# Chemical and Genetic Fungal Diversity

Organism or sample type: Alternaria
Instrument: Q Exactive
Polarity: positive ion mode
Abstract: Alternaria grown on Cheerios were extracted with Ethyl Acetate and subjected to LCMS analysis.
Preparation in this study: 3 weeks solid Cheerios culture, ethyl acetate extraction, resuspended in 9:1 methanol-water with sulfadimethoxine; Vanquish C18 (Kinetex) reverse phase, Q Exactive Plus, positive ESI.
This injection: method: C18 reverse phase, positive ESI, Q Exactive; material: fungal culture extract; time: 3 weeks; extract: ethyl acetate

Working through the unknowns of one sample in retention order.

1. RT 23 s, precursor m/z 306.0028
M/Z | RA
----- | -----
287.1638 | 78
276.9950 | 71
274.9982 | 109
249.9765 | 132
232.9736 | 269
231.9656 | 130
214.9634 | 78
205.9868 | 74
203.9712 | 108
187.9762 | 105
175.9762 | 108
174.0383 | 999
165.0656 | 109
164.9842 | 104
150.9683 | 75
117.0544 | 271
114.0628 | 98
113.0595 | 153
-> Mass differences fit C2H8NO4P to 164.9842. Formula: undetermined. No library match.

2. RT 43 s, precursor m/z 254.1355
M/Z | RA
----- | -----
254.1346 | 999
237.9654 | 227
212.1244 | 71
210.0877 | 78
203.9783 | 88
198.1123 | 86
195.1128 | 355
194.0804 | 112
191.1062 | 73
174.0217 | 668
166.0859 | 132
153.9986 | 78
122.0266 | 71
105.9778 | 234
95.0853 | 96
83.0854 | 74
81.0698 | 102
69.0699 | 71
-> Composition C11H21NNaO4+; not identified further. Another ion of the same compound would help confirm this. Some main peaks are unassigned, so the spectrum may be mixed.

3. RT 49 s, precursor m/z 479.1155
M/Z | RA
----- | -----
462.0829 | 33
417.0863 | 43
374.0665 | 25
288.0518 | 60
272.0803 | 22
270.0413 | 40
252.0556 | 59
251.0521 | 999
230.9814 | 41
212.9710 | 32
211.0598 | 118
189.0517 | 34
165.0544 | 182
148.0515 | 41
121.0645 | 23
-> Formula: undetermined. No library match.

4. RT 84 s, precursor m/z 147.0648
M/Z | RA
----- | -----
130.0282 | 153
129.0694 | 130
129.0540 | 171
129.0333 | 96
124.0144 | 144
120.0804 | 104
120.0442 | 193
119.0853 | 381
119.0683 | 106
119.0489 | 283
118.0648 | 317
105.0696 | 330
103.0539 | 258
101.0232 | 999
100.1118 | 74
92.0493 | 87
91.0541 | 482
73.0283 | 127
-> Mass differences fit H2O to 129.0540, C2H6O to 101.0232. Low-mass fragments fit 129.0540 C6H9O3+, 101.0232 C4H5O3+, 92.0493 C6H6N+, 73.0283 C3H5O2+. Formula: undetermined. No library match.

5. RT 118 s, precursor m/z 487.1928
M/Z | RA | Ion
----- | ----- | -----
329.7186 | 23 | 
290.1435 | 54 | 
289.1404 | 999 | C15H22NaO4+
225.9169 | 23 | 
222.0444 | 37 | 
221.0417 | 876 | C9H10NaO5+
218.0297 | 23 | 
190.9909 | 23 | 
115.0805 | 21 | 
102.0914 | 153 | 
99.1088 | 21 | 
63.9398 | 23 | 
-> Tentative composition C24H32NaO9+.

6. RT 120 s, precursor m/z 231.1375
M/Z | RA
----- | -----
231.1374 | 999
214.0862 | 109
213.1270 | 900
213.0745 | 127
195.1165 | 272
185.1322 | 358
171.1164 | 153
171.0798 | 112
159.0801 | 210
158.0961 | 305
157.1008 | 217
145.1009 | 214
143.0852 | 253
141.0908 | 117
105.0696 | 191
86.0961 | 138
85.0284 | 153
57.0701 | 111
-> Mass differences fit H2O to 213.1270, 2 H2O to 195.1165, CH2O2 to 185.1322, C2H4O2 to 171.1164. Low-mass fragments fit 171.1164 C13H15+, 158.0961 C11H12N+, 157.1008 C12H13+, 145.1009 C11H13+, 143.0852 C11H11+, 105.0696 C8H9+, 86.0961 C5H12N+, 85.0284 C4H5O2+, 57.0701 C4H9+. Often a marker: 86.0961 (leucine or isoleucine immonium); isomers are possible. Formula: undetermined. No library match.

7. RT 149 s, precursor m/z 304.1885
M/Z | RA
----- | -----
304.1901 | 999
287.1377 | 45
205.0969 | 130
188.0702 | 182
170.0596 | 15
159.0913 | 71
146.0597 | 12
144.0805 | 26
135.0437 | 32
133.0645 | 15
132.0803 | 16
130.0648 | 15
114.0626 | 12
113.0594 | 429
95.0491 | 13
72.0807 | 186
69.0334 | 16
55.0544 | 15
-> Low-mass fragments fit 144.0805 C10H10N+, 113.0594 C6H9O2+, 72.0807 C4H10N+. Formula: undetermined. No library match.

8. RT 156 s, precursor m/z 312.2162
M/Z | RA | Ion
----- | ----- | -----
294.2131 | 240 | 
293.2108 | 624 | 
220.0680 | 200 | 
168.1015 | 999 | C9H14NO2+
135.0438 | 261 | C8H7O2+
133.1009 | 144 | 
119.0853 | 129 | C9H11+
109.1009 | 147 | C8H13+
97.1010 | 133 | C7H13+
95.0857 | 216 | C7H11+
93.0697 | 129 | C7H9+
91.0542 | 194 | C7H7+
83.0854 | 136 | C6H11+
81.0697 | 256 | C6H9+
71.0854 | 158 | C5H11+
69.0699 | 144 | C5H9+
67.0543 | 135 | C5H7+
57.0701 | 148 | C4H9+
-> Tentative composition C17H30NO4+.

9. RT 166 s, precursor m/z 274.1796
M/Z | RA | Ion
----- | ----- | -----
274.1797 | 999 | precursor
272.0802 | 11 | 
257.1721 | 26 | 
257.0801 | 24 | 
256.1691 | 301 | C17H22NO+
233.0418 | 39 | 
228.1386 | 17 | C15H18NO+
215.1255 | 14 | 
214.1222 | 202 | C14H16NO+
211.0594 | 11 | 
189.0519 | 43 | 
174.0911 | 27 | C11H12NO+
165.0541 | 12 | 
162.0910 | 8 | 
151.0726 | 7 | 
149.0835 | 8 | 
-> C17H24NO2+; most likely C17H23NO2 as [M+H]+. No structure assigned.

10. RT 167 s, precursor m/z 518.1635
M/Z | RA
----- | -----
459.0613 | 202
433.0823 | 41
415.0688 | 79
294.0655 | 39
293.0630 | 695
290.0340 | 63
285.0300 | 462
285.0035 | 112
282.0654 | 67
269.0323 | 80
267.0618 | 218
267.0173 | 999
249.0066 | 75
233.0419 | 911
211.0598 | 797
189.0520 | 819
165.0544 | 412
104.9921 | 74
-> Formula: undetermined. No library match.

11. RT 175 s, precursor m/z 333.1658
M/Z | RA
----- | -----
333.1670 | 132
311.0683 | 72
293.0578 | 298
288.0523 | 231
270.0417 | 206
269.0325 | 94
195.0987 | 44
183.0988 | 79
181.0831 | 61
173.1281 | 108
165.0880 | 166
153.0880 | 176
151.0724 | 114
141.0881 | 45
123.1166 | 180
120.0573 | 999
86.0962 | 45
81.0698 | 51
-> Low-mass fragments fit 173.1281 C8H17N2O2+, 123.1166 C9H15+, 81.0698 C6H9+. Ranked ion formulas (unconfirmed): C15H21N6O3+ (score 0.30, explains 68%). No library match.

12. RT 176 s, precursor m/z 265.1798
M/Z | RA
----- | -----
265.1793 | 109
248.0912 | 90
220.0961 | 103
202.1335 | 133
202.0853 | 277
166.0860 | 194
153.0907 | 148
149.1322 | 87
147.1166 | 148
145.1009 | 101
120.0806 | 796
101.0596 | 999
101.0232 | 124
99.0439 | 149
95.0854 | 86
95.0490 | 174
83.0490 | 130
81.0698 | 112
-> Low-mass fragments fit 149.1322 C11H17+, 145.1009 C11H13+, 101.0596 C5H9O2+, 101.0232 C4H5O3+, 99.0439 C5H7O2+, 95.0854 C7H11+, 95.0490 C6H7O+, 83.0490 C5H7O+, 81.0698 C6H9+. Formula: undetermined. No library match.

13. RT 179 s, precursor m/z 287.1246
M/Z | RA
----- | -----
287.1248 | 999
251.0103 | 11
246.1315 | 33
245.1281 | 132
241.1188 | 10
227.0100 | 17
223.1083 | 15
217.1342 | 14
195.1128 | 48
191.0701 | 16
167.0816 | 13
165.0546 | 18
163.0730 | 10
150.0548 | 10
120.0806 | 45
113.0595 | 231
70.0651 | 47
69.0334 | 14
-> Low-mass fragments fit 167.0816 C8H11N2O2+, 120.0806 C8H10N+, 113.0595 C6H9O2+, 70.0651 C4H8N+, 69.0334 C4H5O+. Often a marker: 120.0806 (phenylalanine immonium), 70.0651 (proline immonium); isomers are possible. Formula: undetermined. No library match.

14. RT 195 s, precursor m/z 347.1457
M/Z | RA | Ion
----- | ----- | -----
347.1457 | 999 | precursor
330.1384 | 41 | 
329.2118 | 18 | 
329.1353 | 371 | C17H22NaO5+
317.1353 | 94 | C16H22NaO5+
182.0445 | 17 | 
177.0906 | 16 | C11H13O2+
151.0728 | 12 | 
149.1322 | 14 | 
147.1166 | 14 | 
145.1010 | 14 | 
141.0544 | 15 | 
123.0438 | 17 | C7H7O2+
121.1009 | 12 | 
109.1010 | 25 | C8H13+
107.0855 | 14 | 
95.0490 | 22 | C6H7O+
81.0698 | 11 | 
-> C17H24NaO6+; most likely C17H24O6 as [M+Na]+. No structure assigned.

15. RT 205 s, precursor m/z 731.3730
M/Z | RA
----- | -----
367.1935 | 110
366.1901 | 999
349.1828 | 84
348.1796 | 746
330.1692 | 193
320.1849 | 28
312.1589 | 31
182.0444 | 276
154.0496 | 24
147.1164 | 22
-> Possibly a dimer of the ion at 366.1901. Ranked ion formulas (unconfirmed): C38H55N2O12+ (score 0.32, explains 98%). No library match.

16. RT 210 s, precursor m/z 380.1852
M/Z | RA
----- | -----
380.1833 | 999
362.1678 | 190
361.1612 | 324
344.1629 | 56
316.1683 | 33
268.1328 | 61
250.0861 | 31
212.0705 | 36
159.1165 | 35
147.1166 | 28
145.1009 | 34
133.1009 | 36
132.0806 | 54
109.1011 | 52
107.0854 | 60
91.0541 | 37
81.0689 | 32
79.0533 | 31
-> Mass differences fit CH2O2 + H2O to 316.1683. Low-mass fragments fit 159.1165 C12H15+, 145.1009 C11H13+, 132.0806 C9H10N+, 109.1011 C8H13+, 107.0854 C8H11+, 91.0541 C7H7+. Formula: undetermined. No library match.

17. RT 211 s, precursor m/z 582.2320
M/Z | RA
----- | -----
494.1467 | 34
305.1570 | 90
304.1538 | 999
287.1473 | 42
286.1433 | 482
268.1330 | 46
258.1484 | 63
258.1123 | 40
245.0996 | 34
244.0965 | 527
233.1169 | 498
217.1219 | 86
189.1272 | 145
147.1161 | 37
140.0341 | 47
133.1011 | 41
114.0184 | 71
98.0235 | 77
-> Low-mass fragments fit 114.0184 C4H4NO3+, 98.0235 C4H4NO2+. Formula: undetermined. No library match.

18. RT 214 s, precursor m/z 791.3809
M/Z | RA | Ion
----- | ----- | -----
454.2128 | 105 | 
453.2096 | 738 | 
435.1998 | 22 | 
417.1888 | 39 | 
362.1643 | 104 | 
361.1612 | 999 | C18H26NaO6+
-> Tentative composition C39H60NaO15+.

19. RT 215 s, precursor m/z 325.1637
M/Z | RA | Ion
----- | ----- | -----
307.1532 | 77 | C17H23O5+
276.9950 | 117 | 
180.1015 | 48 | 
177.0906 | 134 | C11H13O2+
165.0655 | 60 | 
130.0577 | 35 | 
129.0543 | 999 | C6H9O3+
121.0645 | 23 | 
111.0439 | 210 | C6H7O2+
99.0438 | 36 | 
97.0283 | 23 | 
85.0646 | 73 | C5H9O+
83.0490 | 25 | 
73.0647 | 25 | 
62.0602 | 46 | 
-> C17H25O6+; most likely C17H24O6 as [M+H]+. No structure assigned.

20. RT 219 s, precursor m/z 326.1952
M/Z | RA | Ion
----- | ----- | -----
231.1376 | 298 | C15H19O2+
214.1317 | 46 | 
214.1172 | 48 | 
213.1271 | 999 | C15H17O+
198.1037 | 156 | C14H14O+•
195.1168 | 45 | C15H15+
185.1323 | 90 | C14H17+
184.0876 | 51 | 
171.0800 | 52 | C12H11O+
159.0801 | 46 | C11H11O+
157.1010 | 48 | C12H13+
143.0855 | 53 | C11H11+
129.0544 | 204 | C6H9O3+
111.0439 | 57 | C6H7O2+
107.0854 | 45 | C8H11+
81.0698 | 48 | C6H9+
62.0602 | 118 | 
58.0653 | 110 | 
-> C17H28NO5+; most likely C17H24O5 as [M+NH4]+. No structure assigned.
Ranked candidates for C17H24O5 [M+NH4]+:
- C=C1C(=O)OC2CC(C)C3C(OC(C)=O)CC(O)C3(C)CC12: 0.19
- Hysterin, C=C1C(=O)OC2C1CCC(CO)C1CCC(OC(C)=O)C12C: 0.06
- C=C1C(=O)OC2CC(C)C3CCC(OC(C)=O)C3(C)C(O)C12: 0.05
- CC(=O)OC1(C)CC2OC(=O)C(C)=C2CC2C1CCC2(C)O: 0.05
- not listed: 0.65

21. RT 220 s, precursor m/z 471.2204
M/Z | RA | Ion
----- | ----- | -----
471.2202 | 999 | precursor
350.1867 | 33 | 
349.1838 | 336 | C15H26N4NaO4+
332.1764 | 17 | 
331.1733 | 159 | C15H24N4NaO3+
331.0613 | 13 | 
323.0547 | 20 | 
321.1891 | 48 | C14H26N4NaO3+
314.1666 | 13 | 
313.1628 | 114 | C15H22N4NaO2+
313.0488 | 14 | 
306.1420 | 25 | C13H21N3NaO4+
305.0439 | 25 | 
303.0649 | 35 | 
287.0700 | 19 | 
285.0542 | 19 | 
275.0704 | 19 | 
250.1517 | 12 | 
-> Tentative composition C22H32N4NaO6+.

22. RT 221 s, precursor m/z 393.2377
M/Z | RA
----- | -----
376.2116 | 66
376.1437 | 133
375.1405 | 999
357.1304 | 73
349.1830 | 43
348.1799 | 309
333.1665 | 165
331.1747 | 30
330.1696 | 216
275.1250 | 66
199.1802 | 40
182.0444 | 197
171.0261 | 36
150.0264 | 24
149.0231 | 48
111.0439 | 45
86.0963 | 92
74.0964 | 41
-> Mass differences fit C2H7N to 348.1799. Low-mass fragments fit 86.0963 C5H12N+. Formula: undetermined. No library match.

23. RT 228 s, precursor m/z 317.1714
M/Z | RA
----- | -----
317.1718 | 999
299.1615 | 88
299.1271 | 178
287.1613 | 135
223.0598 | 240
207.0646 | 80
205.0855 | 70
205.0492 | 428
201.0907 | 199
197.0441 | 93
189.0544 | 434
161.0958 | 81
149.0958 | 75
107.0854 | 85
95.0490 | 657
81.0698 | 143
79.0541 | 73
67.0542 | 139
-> Tentative composition C17H26NaO4+.

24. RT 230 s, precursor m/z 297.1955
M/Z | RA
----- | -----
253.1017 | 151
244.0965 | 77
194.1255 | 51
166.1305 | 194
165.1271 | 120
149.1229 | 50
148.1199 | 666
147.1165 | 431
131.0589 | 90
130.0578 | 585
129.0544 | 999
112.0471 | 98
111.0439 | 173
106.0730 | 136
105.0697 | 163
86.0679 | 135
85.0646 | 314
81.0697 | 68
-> Low-mass fragments fit 165.1271 C11H17O+, 105.0697 C8H9+, 85.0646 C5H9O+, 81.0697 C6H9+. Formula: undetermined. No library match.

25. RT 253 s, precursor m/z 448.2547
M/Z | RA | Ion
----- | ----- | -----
431.2299 | 168 | 
393.0685 | 158 | 
392.0656 | 999 | 
374.0555 | 57 | 
350.0551 | 50 | 
345.0159 | 115 | 
336.0033 | 229 | 
328.1643 | 94 | C18H22N3O3+
318.1445 | 78 | C16H20N3O4+
287.1021 | 51 | C15H15N2O4+
271.1436 | 327 | C16H19N2O2+
238.1546 | 87 | C12H20N3O2+
233.0916 | 377 | C12H13N2O3+
199.1439 | 97 | C10H19N2O2+
171.1488 | 111 | C9H19N2O+
143.0813 | 380 | C6H11N2O2+
115.0864 | 148 | C5H11N2O+
58.0653 | 408 | C3H8N+
-> Tentative composition C22H34N5O5+.
